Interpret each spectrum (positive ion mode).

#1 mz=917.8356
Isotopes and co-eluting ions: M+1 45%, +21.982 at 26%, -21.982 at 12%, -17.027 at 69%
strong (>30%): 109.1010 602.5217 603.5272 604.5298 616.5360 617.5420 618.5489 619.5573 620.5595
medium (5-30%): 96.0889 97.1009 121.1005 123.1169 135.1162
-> The ion is C58H110NO6+. What was isolated is the M+1 isotope of that ion. RT 1267 s. Energy setting: 30.

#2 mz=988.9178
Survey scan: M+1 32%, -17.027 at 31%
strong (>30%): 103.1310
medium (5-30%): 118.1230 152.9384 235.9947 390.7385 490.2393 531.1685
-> Ion formula probably C63H120NO6+. What was isolated is the M+2 isotope of that ion. RT 1267 s. Energy setting: 30.

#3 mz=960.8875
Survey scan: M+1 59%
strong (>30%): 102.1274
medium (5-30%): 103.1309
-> Ion formula probably C61H116NO6+. What was isolated is the M+2 isotope of that ion. RT 1267 s. Energy setting: 30.

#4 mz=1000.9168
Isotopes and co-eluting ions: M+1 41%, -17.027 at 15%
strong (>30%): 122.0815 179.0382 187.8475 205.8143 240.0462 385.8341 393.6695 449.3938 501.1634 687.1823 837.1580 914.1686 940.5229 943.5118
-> Ion formula probably C64H120NO6+. What was isolated is the M+2 isotope of that ion. RT 1268 s. Energy setting: 30.

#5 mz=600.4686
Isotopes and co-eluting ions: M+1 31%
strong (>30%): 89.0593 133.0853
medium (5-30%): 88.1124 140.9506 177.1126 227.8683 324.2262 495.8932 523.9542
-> [M+NH4]+ of C30H62O10; a weak lead is Polidocanol, CCCCCCCCCCCCOCCOCCOCCOCCOCCOCCOCCOCCOCCO or something close to it. This scan alone may not settle the call. RT 1268 s. Energy setting: 30.
Candidates for C30H62O10 [M+NH4]+, with the chance of each: Polidocanol, CCCCCCCCCCCCOCCOCCOCCOCCOCCOCCOCCOCCOCCO (0.52); CCCCCCOCCOCCOCCOCCOCCOCCOCCOCCOCCOCCCCCC (0.03); CCCCCCCCOCCOCCOCCOCCOCCOCCOCCOCCOCCOCCCC (0.03); CCCCCCCOCCOCCOCCOCCOCCOCCOCCOCCOCCOCCCCC (0.03); not listed (0.39)
Assigned peaks: m/z 89.0593 C4H9O2+; m/z 133.0853 C6H13O3+; m/z 177.1126 C8H17O4+

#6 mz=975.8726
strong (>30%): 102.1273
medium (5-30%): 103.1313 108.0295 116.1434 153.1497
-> Small ions: 116.1434 C7H18N+, 102.1273 C6H16N+. Formula: undetermined. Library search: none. RT 1268 s. Energy setting: 30.

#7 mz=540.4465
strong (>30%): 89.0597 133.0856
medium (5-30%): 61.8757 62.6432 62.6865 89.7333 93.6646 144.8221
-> [M+NH4]+ of C28H58O8; a weak lead is CCCCCCCCCCCCCCOCCOCCOCCOCCOCCOCCOCCO or something close to it. RT 1268 s. Energy setting: 30.
Candidates for C28H58O8 [M+NH4]+, with the chance of each: CCCCCCCCCCCCCCOCCOCCOCCOCCOCCOCCOCCO (0.37); CCCCCCCCOCCOCCOCCOCCOCCOCCOCCOCCCCCC (0.04); CCCCCCCOCCOCCOCCOCCOCCOCCOCCOCCCCCCC (0.04); not listed (0.55)

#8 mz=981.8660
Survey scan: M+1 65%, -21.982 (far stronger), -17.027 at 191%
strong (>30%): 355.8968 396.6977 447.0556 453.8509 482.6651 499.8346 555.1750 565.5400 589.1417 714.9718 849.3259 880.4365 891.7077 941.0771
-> Ion formula probably C63H114NO6+. What was isolated is the M+1 isotope of that ion. RT 1268 s. Energy setting: 30.

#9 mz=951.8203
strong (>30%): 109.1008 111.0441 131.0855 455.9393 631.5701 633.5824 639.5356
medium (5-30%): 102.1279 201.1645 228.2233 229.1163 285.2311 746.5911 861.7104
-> Ion formula probably C61H108NO6+. What was isolated is the M+1 isotope of that ion. RT 1268 s. Energy setting: 30.

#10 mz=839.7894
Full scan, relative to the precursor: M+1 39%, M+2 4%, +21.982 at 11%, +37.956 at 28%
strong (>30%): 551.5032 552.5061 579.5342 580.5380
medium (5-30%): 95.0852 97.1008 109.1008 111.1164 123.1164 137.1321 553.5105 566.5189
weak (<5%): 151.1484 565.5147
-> Ion formula probably C52H104NO6+. What was isolated is the M+1 isotope of that ion. RT 1269 s. Energy setting: 30.

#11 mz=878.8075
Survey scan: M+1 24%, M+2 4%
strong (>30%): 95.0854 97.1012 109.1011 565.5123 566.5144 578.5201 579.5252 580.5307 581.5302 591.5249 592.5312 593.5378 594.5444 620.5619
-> The ion is C55H106NO6+. What was isolated is the M+2 isotope of that ion. RT 1269 s. Energy setting: 30.

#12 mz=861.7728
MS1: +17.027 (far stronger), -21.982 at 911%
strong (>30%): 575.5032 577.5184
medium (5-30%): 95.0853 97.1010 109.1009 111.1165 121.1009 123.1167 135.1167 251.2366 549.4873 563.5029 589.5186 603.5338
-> Ion formula probably C54H102NO6+. RT 1269 s. Energy setting: 30.

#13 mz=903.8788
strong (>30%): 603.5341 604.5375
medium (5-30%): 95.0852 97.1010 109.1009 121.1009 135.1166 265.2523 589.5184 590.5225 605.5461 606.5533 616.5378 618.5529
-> Small ions: 135.1166 C10H15+, 121.1009 C9H13+, 109.1009 C8H13+, 97.1010 C7H13+, 95.0852 C7H11+. Formula: undetermined. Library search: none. The spectrum may be mixed. RT 1269 s. Energy setting: 30.

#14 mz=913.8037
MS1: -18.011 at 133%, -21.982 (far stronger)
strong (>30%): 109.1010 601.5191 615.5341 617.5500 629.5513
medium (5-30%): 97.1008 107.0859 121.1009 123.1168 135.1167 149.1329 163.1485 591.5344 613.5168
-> Ion formula probably C58H106NO6+. RT 1269 s. Energy setting: 30.

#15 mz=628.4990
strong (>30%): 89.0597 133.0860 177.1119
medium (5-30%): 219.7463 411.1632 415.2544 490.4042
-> [M+NH4]+ of C32H66O10; a weak lead is CCCCCCCCCCCCCCOCCOCCOCCOCCOCCOCCOCCOCCOCCO or something close to it. RT 1269 s. Energy setting: 30.
Candidates for C32H66O10 [M+NH4]+, with the chance of each: CCCCCCCCCCCCCCOCCOCCOCCOCCOCCOCCOCCOCCOCCO (0.63); not listed (0.37)
Assigned peaks: m/z 89.0597 C4H9O2+; m/z 133.0860 C6H13O3+; m/z 177.1119 C8H17O4+

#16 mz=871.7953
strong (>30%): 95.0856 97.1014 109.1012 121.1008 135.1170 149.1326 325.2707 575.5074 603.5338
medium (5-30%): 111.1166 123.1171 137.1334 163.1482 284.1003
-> Small ions: 163.1482 C12H19+, 149.1326 C11H17+, 135.1170 C10H15+, 121.1008 C9H13+, 111.1166 C8H15+, 109.1012 C8H13+, 97.1014 C7H13+, 95.0856 C7H11+. Formula: undetermined. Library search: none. RT 1270 s. Energy setting: 30.

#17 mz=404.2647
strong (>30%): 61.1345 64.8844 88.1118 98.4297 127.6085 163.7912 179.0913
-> Ion formula probably C20H38NO7+. This scan alone may not settle the call. Some main peaks are unassigned, so the spectrum may be mixed. RT 1270 s. Energy setting: 30.

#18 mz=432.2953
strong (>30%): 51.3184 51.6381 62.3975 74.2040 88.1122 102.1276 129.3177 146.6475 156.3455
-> Ion formula probably C22H42NO7+. Some main peaks are unassigned, so the spectrum may be mixed. The spectrum may be mixed. RT 1270 s. Energy setting: 30.

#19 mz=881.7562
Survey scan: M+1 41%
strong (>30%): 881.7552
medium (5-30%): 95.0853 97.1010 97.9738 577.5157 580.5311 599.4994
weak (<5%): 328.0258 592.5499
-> Ion formula probably C55H102NaO6+. The call may need more than this one scan. RT 1270 s. Energy setting: 30.
Assigned peaks: m/z 95.0853 C7H11+; m/z 97.1010 C7H13+; m/z 577.5157 C35H70NaO4+; m/z 599.4994 C37H68NaO4+; m/z 881.7552 C55H102NaO6+ (precursor)

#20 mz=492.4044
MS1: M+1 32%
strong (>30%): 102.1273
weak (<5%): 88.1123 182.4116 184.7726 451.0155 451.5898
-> Ion formula probably C30H54NO4+. RT 1271 s. Energy setting: 30.
Assigned peaks: m/z 102.1273 C6H16N+

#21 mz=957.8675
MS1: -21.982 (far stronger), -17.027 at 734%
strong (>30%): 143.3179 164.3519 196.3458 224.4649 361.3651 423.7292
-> Ion formula probably C61H114NO6+. What was isolated is the M+1 isotope of that ion. RT 1271 s. Energy setting: 30.

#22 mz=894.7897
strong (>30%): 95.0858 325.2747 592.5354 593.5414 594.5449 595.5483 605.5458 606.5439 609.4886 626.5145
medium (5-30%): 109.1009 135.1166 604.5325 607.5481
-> Ion formula probably C58H104NO5+. RT 1271 s. Energy setting: 30.

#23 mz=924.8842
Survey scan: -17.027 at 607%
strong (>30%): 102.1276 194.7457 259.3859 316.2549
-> Ion formula probably C58H116NO6+. What was isolated is the M+2 isotope of that ion. RT 1271 s. Energy setting: 30.

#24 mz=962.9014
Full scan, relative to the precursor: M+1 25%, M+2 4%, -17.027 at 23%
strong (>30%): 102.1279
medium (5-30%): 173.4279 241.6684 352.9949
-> Ion formula probably C61H118NO6+. What was isolated is the M+2 isotope of that ion. RT 1271 s. Energy setting: 30.

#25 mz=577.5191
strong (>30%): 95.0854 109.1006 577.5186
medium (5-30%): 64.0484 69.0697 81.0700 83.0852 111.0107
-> Ion formula probably C37H69O4+. RT 1271 s. Energy setting: 30.
Assigned peaks: m/z 69.0697 C5H9+; m/z 81.0700 C6H9+; m/z 83.0852 C6H11+; m/z 95.0854 C7H11+; m/z 109.1006 C8H13+; m/z 577.5186 C37H69O4+ (precursor)

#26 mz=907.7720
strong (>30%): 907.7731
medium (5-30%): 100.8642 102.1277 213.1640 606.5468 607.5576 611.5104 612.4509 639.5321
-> The ion is C57H104NaO6+. This scan alone may not settle the call. The spectrum may be mixed. RT 1271 s. Energy setting: 30.

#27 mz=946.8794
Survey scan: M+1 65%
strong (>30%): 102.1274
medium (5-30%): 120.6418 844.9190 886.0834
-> Ion formula probably C60H116NO6+. RT 1272 s. Energy setting: 30.

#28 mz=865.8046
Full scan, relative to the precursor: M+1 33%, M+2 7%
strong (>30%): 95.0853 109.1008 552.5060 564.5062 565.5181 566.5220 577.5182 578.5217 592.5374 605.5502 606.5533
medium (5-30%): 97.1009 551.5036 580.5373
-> The ion is C54H106NO6+. What was isolated is the M+1 isotope of that ion. RT 1272 s. Energy setting: 30.

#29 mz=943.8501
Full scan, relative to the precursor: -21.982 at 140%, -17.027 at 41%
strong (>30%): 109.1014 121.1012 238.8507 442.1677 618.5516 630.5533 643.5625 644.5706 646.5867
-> The ion is C60H112NO6+. What was isolated is the M+1 isotope of that ion. RT 1272 s. Energy setting: 30.

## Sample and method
Species: Caenorhabditis elegans
MS platform: Thermo Orbitrap ID-X Tribrid
Run details: genotype: wild type; time: day 1 adult; method: positive mode lipidomics, C18; material: whole worms (day 1 adults); medium: NGM plates with OP50, 51 mM NaCl; sample source: C.Elegans tissue
Study: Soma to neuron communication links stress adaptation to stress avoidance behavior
